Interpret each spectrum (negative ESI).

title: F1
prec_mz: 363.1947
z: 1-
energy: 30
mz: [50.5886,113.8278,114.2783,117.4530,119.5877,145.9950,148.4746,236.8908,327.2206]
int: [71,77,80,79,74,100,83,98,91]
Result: Ion formula probably C18H32ClO5-. Another ion of the same compound would help confirm this. Some main peaks are unassigned, so the spectrum may be mixed. Retention time: 4.2 min.

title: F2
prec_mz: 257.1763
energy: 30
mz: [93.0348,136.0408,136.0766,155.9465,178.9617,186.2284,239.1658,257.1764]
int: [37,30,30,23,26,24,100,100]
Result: Fragments: 239.1658 C14H23O3-, 93.0348 C6H5O-. C14H25O4-; most likely C14H26O4 as [M-H]-. No structure assigned. Estimated probability 0.89. The spectrum may be mixed. Retention time: 4.3 min.
Chance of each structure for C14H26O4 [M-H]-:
  Tetradecanedioic acid, O=C(O)CCCCCCCCCCCCC(=O)O (29%)
  other (71%)

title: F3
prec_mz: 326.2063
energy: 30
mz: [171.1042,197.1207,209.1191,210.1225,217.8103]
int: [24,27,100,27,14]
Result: Ion formula probably C18H29O5-. The selected precursor is its M+1 isotope peak. Estimated probability 0.85. Retention time: 4.4 min.

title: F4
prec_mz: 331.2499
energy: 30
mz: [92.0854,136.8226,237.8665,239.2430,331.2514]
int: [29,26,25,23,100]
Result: Ion formula probably C18H35O5-. Some main peaks are unassigned, so the spectrum may be mixed. Retention time: 4.3 min.

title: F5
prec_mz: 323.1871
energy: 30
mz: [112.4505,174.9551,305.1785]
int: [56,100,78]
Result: Ion formula probably C18H27O5-. This scan alone may not settle the call. Some main peaks are unassigned, so the spectrum may be mixed. The spectrum may be mixed. Retention time: 4.2 min.

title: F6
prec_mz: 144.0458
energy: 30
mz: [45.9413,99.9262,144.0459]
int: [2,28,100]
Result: Composition C9H6NO-; not identified further. This scan alone may not settle the call. Retention time: 4.4 min.

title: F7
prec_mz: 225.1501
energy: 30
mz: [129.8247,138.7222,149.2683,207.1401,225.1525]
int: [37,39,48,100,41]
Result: Composition C13H21O3-; not identified further. This scan alone may not settle the call. The spectrum may be mixed. Retention time: 4.5 min.

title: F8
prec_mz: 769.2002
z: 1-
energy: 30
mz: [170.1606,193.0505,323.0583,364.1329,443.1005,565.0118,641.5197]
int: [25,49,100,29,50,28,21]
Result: C37H37O18-; most likely C37H38O18 as [M-H]-. No structure assigned. Estimated probability 0.82. Retention time: 4.2 min.
Chance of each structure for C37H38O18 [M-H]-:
  Isoscoparin 2''-(6-(E)-p-coumaroylglucoside), COc1cc(-c2cc(=O)c3c(O)c(C4OC(CO)C(O)C(O)C4OC4OC(COC(=O)C=Cc5ccc(O)cc5)C(O)C(O)C4O)c(O)cc3o2)ccc1O (46%)
  other (54%)

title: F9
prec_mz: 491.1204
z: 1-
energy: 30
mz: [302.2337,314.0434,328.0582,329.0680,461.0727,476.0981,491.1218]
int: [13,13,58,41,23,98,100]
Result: Peaks explained: 461.0727 C21H17O12-, 329.0680 C17H13O7-. [M-H]- of C23H24O12; probably jaceoside, COc1cc(-c2cc(=O)c3c(O)c(OC)c(OC4OC(CO)C(O)C(O)C4O)cc3o2)ccc1O or a near isomer. Estimated probability 0.71. Retention time: 4.2 min.

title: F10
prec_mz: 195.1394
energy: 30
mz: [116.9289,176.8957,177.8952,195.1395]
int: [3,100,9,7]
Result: Ion formula probably C12H19O2-. May be an in-source fragment. The spectrum may be mixed. Retention time: 4.2 min.

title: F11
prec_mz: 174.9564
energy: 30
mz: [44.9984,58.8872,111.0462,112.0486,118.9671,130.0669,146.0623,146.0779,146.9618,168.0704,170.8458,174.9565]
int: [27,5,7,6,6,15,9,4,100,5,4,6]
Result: Neutral losses: CO to 146.9618. Retention time: 4.2 min.

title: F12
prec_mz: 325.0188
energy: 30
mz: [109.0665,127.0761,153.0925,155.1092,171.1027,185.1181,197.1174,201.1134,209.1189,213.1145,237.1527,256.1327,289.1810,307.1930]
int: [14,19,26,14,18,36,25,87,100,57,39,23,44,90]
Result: No annotation. The spectrum may be mixed. Retention time: 4.4 min.

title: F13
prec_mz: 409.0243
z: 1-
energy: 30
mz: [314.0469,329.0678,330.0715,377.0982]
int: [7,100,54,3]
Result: Ion formula probably C17H13O10S-. This scan alone may not settle the call. Estimated probability 0.74. Retention time: 4.3 min.

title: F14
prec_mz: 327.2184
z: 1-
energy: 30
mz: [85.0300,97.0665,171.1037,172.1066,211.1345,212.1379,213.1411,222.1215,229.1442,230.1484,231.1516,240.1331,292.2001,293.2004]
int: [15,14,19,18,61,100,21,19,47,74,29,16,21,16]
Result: Ion formula probably C18H31O5-. Some main peaks are unassigned, so the spectrum may be mixed. Retention time: 4.2 min.

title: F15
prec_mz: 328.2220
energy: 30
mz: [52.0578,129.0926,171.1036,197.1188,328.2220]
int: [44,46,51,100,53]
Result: Composition C18H31O5-; not identified further. The selected precursor is its M+1 isotope peak. Estimated probability 0.94. Retention time: 4.4 min.

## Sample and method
Acquired on: Thermo Orbitrap Exploris 120
Preparation in this study: Milk culture extracted with methanol and methyl tert-butyl ether, filtered 0.22 um; reversed-phase UHPLC (HSS T3) on Orbitrap, full scan m/z 70-1050, positive and negative ESI; Compound Discoverer.
Treatment: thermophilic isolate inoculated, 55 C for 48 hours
Strain: isolate CR2
Group: thermophile
Material: sterilized milk culture
Method: negative ion mode
Project: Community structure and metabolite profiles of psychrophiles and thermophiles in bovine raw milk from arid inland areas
